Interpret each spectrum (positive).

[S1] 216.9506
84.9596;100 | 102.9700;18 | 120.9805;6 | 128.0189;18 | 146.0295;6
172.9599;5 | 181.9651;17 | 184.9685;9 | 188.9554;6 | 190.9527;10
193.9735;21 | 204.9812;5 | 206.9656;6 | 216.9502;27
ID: Likely inorganic or metal-containing ion. Estimated probability 0.80. Elutes at 0.6 min.

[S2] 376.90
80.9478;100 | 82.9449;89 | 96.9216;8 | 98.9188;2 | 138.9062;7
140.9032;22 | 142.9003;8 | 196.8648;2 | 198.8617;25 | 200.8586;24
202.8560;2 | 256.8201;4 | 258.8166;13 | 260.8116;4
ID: Likely inorganic or metal-containing ion. Estimated probability 0.65. Elutes at 0.6 min.

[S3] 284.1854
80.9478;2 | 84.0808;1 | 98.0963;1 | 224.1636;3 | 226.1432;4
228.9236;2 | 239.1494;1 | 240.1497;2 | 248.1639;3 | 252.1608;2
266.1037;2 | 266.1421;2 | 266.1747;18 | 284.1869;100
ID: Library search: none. No formula scored well. By mass alone: 98.0963 C6H12N+, 84.0808 C5H10N+. Elutes at 0.7 min.

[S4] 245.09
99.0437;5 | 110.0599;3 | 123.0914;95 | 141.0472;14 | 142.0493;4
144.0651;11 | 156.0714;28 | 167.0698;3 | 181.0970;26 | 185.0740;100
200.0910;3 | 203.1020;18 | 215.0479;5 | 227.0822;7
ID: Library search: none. No formula scored well. By mass alone: 144.0651 C6H10NO3+, 123.0914 C7H11N2+. Elutes at 1.5 min.

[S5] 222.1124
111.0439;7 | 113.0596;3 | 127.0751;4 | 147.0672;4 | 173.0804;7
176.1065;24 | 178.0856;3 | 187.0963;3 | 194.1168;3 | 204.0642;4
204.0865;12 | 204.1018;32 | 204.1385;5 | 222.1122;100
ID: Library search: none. No formula scored well. By mass alone: 127.0751 C7H11O2+, 113.0596 C6H9O2+, 111.0439 C6H7O2+. Elutes at 2.1 min.

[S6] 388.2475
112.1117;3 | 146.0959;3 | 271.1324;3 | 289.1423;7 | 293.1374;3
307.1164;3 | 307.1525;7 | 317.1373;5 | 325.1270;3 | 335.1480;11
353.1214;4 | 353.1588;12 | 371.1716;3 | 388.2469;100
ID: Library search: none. No formula scored well. By mass alone: 146.0959 C10H12N+, 112.1117 C7H14N+. Elutes at 5.2 min.

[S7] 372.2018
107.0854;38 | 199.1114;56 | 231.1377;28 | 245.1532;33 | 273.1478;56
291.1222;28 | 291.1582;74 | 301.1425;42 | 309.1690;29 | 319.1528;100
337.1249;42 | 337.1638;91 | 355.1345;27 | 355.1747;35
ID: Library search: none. No formula scored well. By mass alone: 107.0854 C8H11+. Elutes at 6.0 min.

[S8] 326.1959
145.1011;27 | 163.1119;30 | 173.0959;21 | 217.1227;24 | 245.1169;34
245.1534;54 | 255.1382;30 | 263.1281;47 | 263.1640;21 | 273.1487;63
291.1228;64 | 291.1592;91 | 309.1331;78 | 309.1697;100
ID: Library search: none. No formula scored well. By mass alone: 163.1119 C11H15O+. Elutes at 6.3 min.

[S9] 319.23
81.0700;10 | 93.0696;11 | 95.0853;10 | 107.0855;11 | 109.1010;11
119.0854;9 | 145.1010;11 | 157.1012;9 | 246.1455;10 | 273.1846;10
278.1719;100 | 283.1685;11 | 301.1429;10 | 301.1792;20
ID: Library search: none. No formula scored well. By mass alone: 119.0854 C9H11+, 109.1010 C8H13+, 107.0855 C8H11+, 95.0853 C7H11+, 93.0696 C7H9+, 81.0700 C6H9+. Elutes at 8.0 min.

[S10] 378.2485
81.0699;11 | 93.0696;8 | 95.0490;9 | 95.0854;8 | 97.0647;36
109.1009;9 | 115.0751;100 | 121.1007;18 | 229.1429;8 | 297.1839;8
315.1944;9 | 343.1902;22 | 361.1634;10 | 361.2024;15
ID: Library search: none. No formula scored well. By mass alone: 121.1007 C9H13+, 115.0751 C6H11O2+, 109.1009 C8H13+, 97.0647 C6H9O+, 95.0854 C7H11+, 95.0490 C6H7O+, 93.0696 C7H9+, 81.0699 C6H9+. Elutes at 9.0 min.

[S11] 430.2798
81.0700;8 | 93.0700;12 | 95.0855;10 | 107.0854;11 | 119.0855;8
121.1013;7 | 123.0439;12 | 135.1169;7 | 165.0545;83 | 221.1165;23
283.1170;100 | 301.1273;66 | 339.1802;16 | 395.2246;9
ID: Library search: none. No formula scored well. By mass alone: 135.1169 C10H15+, 123.0439 C7H7O2+, 121.1013 C9H13+, 119.0855 C9H11+, 107.0854 C8H11+, 95.0855 C7H11+, 93.0700 C7H9+, 81.0700 C6H9+. Elutes at 9.4 min.

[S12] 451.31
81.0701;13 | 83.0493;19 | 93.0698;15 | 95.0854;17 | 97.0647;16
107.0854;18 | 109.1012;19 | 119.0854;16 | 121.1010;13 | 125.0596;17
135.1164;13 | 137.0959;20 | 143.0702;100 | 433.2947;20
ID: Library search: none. No formula scored well. By mass alone: 143.0702 C7H11O3+, 137.0959 C9H13O+, 135.1164 C10H15+, 125.0596 C7H9O2+, 121.1010 C9H13+, 119.0854 C9H11+, 109.1012 C8H13+, 107.0854 C8H11+, 97.0647 C6H9O+, 95.0854 C7H11+, 93.0698 C7H9+, 83.0493 C5H7O+, 81.0701 C6H9+. Elutes at 9.7 min.

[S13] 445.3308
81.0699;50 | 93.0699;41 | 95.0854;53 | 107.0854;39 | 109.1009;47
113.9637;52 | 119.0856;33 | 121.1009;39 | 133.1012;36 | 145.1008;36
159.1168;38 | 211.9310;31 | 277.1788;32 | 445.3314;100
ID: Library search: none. No formula scored well. By mass alone: 159.1168 C12H15+, 121.1009 C9H13+, 119.0856 C9H11+, 109.1009 C8H13+, 107.0854 C8H11+, 95.0854 C7H11+, 93.0699 C7H9+, 81.0699 C6H9+. Elutes at 9.8 min.

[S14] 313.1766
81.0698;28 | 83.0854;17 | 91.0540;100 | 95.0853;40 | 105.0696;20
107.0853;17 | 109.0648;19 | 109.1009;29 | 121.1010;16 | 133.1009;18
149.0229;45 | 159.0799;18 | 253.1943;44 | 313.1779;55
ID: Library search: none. No formula scored well. By mass alone: 121.1010 C9H13+, 109.1009 C8H13+, 109.0648 C7H9O+, 107.0853 C8H11+, 105.0696 C8H9+, 95.0853 C7H11+, 91.0540 C7H7+, 83.0854 C6H11+, 81.0698 C6H9+. Often a marker: 91.0540 (benzyl or tropylium); isomers are possible. Elutes at 10.5 min.

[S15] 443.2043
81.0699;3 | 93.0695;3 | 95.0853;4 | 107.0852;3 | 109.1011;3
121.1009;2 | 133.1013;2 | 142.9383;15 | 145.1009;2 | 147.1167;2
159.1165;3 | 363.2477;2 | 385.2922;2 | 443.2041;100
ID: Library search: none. No formula scored well. By mass alone: 159.1165 C12H15+, 147.1167 C11H15+, 121.1009 C9H13+, 109.1011 C8H13+, 107.0852 C8H11+, 95.0853 C7H11+, 93.0695 C7H9+, 81.0699 C6H9+. Elutes at 10.8 min.

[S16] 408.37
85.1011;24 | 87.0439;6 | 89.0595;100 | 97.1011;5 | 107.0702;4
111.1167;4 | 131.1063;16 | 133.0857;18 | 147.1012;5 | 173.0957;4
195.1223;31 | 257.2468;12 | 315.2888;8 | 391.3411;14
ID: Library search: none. No formula scored well. By mass alone: 131.1063 C7H15O2+, 97.1011 C7H13+, 89.0595 C4H9O2+, 87.0439 C4H7O2+, 85.1011 C6H13+. Often a marker: 89.0595 (polyethylene glycol unit); isomers are possible. Elutes at 11.2 min.

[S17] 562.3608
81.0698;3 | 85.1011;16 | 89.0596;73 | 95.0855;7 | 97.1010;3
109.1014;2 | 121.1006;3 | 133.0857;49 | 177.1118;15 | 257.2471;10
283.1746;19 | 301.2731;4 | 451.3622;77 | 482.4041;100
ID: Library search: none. No formula scored well. By mass alone: 95.0855 C7H11+, 89.0596 C4H9O2+, 85.1011 C6H13+. Often a marker: 89.0596 (polyethylene glycol unit); isomers are possible. Elutes at 11.4 min.

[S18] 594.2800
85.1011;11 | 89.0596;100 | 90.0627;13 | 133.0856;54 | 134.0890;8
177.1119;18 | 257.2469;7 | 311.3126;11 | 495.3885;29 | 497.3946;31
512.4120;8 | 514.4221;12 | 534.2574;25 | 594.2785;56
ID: Ion formula probably C35H37N4O5+. What was isolated is the M+1 isotope of that ion. Estimated probability 0.57. Elutes at 11.4 min.

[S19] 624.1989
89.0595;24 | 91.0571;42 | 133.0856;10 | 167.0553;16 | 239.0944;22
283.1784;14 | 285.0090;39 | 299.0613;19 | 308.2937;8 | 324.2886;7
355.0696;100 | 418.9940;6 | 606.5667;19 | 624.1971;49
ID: Likely siloxane background ion. Estimated probability 0.95. Elutes at 12.0 min.

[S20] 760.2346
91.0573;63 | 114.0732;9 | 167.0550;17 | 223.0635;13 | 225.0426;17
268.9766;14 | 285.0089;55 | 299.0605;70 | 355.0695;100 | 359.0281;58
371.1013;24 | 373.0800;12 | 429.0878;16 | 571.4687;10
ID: Likely siloxane background ion. Estimated probability 0.95. Elutes at 12.1 min.

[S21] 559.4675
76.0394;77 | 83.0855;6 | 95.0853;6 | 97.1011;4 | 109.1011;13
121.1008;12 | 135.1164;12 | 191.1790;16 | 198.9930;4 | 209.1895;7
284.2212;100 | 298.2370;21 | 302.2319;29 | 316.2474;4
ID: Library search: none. No formula scored well. By mass alone: 135.1164 C10H15+, 121.1008 C9H13+, 109.1011 C8H13+, 95.0853 C7H11+, 83.0855 C6H11+, 76.0394 C2H6NO2+. Elutes at 12.2 min.

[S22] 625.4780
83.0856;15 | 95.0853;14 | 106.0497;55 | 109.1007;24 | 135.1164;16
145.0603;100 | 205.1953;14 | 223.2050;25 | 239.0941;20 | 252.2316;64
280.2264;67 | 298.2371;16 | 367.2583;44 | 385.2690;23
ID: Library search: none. No formula scored well. By mass alone: 145.0603 C5H9N2O3+, 135.1164 C10H15+, 109.1007 C8H13+, 106.0497 C3H8NO3+, 95.0853 C7H11+, 83.0856 C6H11+. Elutes at 12.5 min.

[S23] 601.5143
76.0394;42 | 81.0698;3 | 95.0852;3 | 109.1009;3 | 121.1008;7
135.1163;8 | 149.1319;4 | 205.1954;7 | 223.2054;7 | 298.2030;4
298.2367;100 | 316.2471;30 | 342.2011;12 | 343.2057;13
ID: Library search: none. No formula scored well. By mass alone: 135.1163 C10H15+, 121.1008 C9H13+, 76.0394 C2H6NO2+. Elutes at 12.5 min.

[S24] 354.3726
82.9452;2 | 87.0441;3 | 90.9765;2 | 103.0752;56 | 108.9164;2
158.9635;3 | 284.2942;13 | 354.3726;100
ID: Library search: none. No formula scored well. By mass alone: 103.0752 C5H11O2+, 87.0441 C4H7O2+. Elutes at 12.7 min.
